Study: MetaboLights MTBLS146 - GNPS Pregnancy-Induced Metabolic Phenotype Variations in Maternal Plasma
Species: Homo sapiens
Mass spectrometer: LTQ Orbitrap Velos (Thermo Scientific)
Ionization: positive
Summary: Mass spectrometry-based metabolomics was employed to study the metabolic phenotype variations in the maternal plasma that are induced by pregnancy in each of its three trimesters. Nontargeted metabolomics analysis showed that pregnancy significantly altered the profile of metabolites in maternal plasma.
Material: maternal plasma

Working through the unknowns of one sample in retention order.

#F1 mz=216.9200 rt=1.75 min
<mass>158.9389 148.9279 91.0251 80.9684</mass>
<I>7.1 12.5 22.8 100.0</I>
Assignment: Likely inorganic or metal-containing ion. Confidence 0.80.

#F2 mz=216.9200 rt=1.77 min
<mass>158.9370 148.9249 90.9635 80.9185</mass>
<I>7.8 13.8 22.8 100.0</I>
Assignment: Likely inorganic or metal-containing ion. Confidence 0.80.

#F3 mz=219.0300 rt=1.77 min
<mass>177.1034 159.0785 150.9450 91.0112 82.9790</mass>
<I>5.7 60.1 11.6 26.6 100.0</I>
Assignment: Likely inorganic or metal-containing ion. A better scan would help confirm this. Confidence 0.78.

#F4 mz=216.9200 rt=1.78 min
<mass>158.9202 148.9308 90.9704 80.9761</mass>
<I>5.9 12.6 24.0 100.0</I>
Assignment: Likely inorganic or metal-containing ion. A better scan would help confirm this. Confidence 0.78.

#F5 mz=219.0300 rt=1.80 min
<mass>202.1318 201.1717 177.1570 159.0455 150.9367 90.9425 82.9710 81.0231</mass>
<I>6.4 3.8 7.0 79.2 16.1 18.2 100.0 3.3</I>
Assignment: Likely inorganic or metal-containing ion. A better scan would help confirm this. Confidence 0.78.

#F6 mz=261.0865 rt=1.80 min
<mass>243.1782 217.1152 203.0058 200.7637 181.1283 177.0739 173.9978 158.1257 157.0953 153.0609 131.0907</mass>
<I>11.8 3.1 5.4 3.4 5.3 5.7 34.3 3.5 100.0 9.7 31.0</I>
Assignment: Likely 4-(2-Hydroxyethyl)-1-piperazineethanesulfonic acid, O=S(=O)(O)CCN1CCN(CCO)CC1 (C8H18N2O4S, [M+Na]+). Likely class: Diazinanes. A better scan would help confirm this. Confidence 0.88.
Structure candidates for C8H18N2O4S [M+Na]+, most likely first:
  0.88 4-(2-Hydroxyethyl)-1-piperazineethanesulfonic acid, O=S(=O)(O)CCN1CCN(CCO)CC1
  0.12 none of these
Assigned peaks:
  157.0953 C5H14N2NaO2+ (C3H4O2S lost)

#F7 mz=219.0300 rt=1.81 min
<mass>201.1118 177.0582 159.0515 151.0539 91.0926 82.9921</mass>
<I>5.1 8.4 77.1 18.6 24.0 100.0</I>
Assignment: Likely inorganic or metal-containing ion. A better scan would help confirm this. Confidence 0.78.

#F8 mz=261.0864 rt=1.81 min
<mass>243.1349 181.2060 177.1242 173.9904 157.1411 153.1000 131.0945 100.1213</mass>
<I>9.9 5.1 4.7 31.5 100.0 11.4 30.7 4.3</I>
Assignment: Ion formula C8H18N2NaO4S+; adduct and structure open. A better scan would help confirm this. Some main peaks are unassigned, so the spectrum may be mixed.
